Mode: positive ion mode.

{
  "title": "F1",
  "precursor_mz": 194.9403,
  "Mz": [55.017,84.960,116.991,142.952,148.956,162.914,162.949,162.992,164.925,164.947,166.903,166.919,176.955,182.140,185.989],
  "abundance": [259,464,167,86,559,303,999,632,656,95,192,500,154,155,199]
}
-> Neutral losses: CH4O to 162.914. No confident formula. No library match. Observed at 18.7 min.

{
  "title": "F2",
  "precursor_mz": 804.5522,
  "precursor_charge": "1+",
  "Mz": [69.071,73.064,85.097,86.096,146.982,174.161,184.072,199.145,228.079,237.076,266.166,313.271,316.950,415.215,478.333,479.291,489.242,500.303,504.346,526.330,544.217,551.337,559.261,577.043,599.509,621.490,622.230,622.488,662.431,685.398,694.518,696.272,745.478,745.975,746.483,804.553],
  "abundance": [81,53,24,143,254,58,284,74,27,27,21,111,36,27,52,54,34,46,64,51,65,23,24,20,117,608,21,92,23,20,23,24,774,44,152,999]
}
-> Likely the lipid PC 36:4 (C44H80NO8P, [M+Na]+). Observed at 17.7 min.
Peaks: 69.071 C5H9+; 73.064 C4H9O+; 86.096 C5H12N+; 146.982 C2H5NaO4P+; 745.478 C41H71NaO8P+ (loss of C3H9N); 804.553 C44H80NNaO8P+ (precursor)

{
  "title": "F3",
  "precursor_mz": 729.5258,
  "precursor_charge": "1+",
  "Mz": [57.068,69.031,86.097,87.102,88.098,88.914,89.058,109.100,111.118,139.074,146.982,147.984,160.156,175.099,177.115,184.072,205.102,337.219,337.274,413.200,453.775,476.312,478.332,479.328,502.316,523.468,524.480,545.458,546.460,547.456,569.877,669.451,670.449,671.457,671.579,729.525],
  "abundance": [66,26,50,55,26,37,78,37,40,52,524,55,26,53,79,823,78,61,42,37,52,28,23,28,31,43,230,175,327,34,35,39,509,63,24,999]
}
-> Ion formula probably C38H76NNaO8P+. The selected precursor is its M+1 isotope peak. Observed at 17.7 min.

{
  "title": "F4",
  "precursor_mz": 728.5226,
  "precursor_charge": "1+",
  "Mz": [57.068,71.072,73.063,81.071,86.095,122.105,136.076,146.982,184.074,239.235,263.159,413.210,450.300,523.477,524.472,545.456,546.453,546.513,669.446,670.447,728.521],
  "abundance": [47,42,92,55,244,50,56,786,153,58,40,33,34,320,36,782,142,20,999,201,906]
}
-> Ion C38H76NNaO8P+, likely [M+Na]+ of C38H76NO8P; structure open. Observed at 18.0 min.
Peaks: 81.071 C6H9+; 86.095 C5H12N+; 136.076 C8H10NO+; 146.982 C2H5NaO4P+; 523.477 C36H61NO+•; 669.446 C35H67NaO8P+ (loss of C3H9N); 728.521 C38H76NNaO8P+ (precursor)

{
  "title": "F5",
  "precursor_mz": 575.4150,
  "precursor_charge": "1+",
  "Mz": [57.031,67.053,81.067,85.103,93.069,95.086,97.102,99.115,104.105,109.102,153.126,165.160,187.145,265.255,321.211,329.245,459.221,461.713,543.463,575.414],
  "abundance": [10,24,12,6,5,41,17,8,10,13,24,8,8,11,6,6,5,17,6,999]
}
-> Ion C29H60NaO9+, likely [M+Na]+ of C29H60O9; structure open. This ion alone may not settle the call. Observed at 17.7 min.
Peaks: 93.069 C7H9+; 95.086 C7H11+; 97.102 C7H13+; 109.102 C8H13+; 153.126 C8H18NaO+; 575.414 C29H60NaO9+ (precursor)

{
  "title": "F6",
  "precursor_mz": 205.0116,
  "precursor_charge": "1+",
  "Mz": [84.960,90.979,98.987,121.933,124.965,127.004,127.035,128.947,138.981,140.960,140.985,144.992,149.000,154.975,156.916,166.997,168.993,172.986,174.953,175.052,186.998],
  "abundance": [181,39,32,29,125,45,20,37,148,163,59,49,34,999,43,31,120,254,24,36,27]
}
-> Reads as inorganic or metal-containing ion. Observed at 18.6 min.

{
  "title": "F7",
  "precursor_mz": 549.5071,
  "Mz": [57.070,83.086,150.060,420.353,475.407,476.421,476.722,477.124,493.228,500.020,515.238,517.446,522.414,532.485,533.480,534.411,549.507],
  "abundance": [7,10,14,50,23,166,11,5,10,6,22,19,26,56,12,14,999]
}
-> Tentatively Irganox 1076, CCCCCCCCCCCCCCCCCCOC(=O)CCc1cc(C(C)(C)C)c(O)c(C(C)(C)C)c1 or a related isomer (C35H62O3, [M+NH4]+). The selected precursor is its M+1 isotope peak. Observed at 17.9 min.

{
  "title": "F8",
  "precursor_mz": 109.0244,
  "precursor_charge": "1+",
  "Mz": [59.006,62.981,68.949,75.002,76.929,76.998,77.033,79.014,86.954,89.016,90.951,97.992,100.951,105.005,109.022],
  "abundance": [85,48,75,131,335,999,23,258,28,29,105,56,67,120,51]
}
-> Neutral losses: CH2O to 79.014, CH4O to 76.998. No confident formula. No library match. Observed at 18.7 min.

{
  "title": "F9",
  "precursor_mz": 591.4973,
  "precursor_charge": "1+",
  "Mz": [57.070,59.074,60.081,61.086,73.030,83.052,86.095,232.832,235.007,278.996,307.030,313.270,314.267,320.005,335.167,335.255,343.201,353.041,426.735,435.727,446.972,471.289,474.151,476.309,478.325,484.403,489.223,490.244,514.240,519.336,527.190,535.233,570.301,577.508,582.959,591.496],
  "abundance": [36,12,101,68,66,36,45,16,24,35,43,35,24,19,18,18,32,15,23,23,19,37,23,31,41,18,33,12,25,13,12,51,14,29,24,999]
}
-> No confident formula. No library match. Observed at 17.9 min.

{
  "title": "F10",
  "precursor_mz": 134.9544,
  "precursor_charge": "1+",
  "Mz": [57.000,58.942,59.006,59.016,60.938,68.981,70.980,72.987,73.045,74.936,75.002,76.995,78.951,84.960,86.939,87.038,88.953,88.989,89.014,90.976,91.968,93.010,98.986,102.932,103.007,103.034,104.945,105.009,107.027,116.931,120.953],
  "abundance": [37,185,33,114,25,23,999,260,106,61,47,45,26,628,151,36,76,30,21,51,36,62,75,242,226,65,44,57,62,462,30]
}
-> Reads as inorganic or metal-containing ion. Observed at 18.4 min.

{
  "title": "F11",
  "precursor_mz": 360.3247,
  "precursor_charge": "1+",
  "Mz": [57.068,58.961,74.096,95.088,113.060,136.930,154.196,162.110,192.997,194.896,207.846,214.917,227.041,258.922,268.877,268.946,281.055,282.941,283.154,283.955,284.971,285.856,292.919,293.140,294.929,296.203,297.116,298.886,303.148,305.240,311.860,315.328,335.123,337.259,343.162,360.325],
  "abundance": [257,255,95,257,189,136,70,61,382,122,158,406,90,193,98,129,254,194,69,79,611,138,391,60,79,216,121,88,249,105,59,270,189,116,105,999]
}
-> Ion formula probably C22H43NNaO+. This ion alone may not settle the call. Much of the strong signal is not assigned to this ion. Observed at 18.0 min.

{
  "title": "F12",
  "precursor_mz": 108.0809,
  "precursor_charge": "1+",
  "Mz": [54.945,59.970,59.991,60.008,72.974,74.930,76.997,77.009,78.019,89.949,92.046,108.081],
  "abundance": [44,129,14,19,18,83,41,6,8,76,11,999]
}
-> Ion formula probably C7H10N+. Observed at 18.8 min.

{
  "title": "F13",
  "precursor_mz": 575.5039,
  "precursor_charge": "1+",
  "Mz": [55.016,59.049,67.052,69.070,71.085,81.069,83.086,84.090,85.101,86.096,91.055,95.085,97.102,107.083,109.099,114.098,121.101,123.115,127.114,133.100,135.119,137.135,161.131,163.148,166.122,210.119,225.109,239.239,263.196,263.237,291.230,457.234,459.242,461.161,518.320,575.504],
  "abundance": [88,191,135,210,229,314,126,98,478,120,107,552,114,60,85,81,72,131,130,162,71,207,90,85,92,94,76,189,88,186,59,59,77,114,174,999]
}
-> No confident formula. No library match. Observed at 17.4 min.

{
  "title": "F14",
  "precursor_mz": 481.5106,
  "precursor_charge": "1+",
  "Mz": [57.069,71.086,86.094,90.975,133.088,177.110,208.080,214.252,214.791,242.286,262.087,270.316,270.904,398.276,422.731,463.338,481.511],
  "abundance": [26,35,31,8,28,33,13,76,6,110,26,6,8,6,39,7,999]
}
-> Ion C31H65N2O+, likely [M+H]+ of C31H64N2O; structure open. This scan alone may not settle the call. Observed at 17.4 min.
Chance of each structure for C31H64N2O [M+H]+: 1-dodecyl-3-octadecylurea, CCCCCCCCCCCCCCCCCCNC(=O)NCCCCCCCCCCCC, p=0.17; CCCCCCCCCCCCCCCCNC(=O)NCCCCCCCCCCCCCC (in silico), p=0.14; something else, p=0.69
Peaks: 57.069 C4H9+; 71.086 C5H11+; 214.252 C14H32N+; 242.286 C16H36N+; 270.316 C18H40N+; 481.511 C31H65N2O+ (precursor)

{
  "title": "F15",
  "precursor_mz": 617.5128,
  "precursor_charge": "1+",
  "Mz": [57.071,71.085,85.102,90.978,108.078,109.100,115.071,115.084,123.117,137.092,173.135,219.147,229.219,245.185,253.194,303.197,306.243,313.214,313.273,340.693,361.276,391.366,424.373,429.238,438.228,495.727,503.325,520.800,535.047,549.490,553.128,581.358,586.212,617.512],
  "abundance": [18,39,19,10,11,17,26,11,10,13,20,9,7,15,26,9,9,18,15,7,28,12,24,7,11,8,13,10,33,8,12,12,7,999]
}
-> No confident formula. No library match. Observed at 17.9 min.

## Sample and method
Source: Mus musculus
Acquired on: 6545 Q-TOF LC/MS
Study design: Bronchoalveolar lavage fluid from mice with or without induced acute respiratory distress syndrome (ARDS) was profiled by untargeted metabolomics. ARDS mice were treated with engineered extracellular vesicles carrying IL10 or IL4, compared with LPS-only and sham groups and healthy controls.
Treatment: LPS ARDS plus IL4 engineered EVs
Material: bronchoalveolar lavage fluid
Extract: chloroform-methanol-water (1:3:1)
Latitude and longitude as deposited: 40.00 N, 83.02 W
Health: ARDS model
Data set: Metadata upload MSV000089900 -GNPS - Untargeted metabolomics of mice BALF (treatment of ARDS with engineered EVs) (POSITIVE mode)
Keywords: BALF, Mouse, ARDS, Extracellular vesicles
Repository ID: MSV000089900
